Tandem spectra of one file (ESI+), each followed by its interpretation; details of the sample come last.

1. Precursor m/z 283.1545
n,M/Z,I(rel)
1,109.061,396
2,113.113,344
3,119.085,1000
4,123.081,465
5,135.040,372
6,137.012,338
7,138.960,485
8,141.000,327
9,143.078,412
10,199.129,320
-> Likely formula C15H22O5 ([M+H]+, ion C15H23O5+). Some main peaks are unassigned, so the spectrum may be mixed. RT 444 s.

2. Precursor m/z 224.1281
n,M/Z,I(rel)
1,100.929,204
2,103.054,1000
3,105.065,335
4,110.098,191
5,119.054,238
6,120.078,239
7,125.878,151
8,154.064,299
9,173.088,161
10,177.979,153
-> Tentative composition C12H18NO3+. Some main peaks are unassigned, so the spectrum may be mixed. RT 451 s.

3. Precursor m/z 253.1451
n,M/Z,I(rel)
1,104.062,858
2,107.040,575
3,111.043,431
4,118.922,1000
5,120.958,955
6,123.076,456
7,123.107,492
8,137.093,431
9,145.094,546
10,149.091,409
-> Tentative composition C14H21O4+. This spectrum alone may not be enough to confirm it. Some main peaks are unassigned, so the spectrum may be mixed. RT 460 s.

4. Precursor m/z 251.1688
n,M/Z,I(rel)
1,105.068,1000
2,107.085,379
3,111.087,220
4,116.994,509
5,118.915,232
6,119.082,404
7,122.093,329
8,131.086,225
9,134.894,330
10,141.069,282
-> Not annotated. RT 463 s.

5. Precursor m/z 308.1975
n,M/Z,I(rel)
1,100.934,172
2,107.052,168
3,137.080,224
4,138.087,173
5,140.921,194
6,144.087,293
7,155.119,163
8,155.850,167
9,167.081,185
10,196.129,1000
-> Tentative composition C16H26N3O3+. A better scan would help confirm this. Some main peaks are unassigned, so the spectrum may be mixed. RT 474 s.

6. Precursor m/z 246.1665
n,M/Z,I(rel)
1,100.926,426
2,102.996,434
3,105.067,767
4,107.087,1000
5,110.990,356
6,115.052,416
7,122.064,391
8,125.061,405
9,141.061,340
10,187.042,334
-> Not annotated. RT 476 s.

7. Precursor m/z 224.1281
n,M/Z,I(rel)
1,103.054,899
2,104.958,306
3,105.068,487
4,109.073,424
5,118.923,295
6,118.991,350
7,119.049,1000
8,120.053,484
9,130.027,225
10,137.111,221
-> Ion formula C12H18NO3+; adduct and structure open. Some main peaks are unassigned, so the spectrum may be mixed. RT 478 s.

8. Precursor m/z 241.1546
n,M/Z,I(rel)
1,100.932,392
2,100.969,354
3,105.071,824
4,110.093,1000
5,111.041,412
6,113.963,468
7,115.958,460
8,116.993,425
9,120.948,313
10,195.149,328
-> Tentative composition C12H21N2O3+. Some main peaks are unassigned, so the spectrum may be mixed. RT 487 s.

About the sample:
Listed for the study as a whole: rat, mouse
MS platform: 6530 QTOF/MS
Preparation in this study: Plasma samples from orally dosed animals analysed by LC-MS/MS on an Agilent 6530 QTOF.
Material: plasma
Time: 4 h
Dataset: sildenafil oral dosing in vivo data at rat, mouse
Keywords: sildenafil, in vivo, oral dosing, rat, mouse
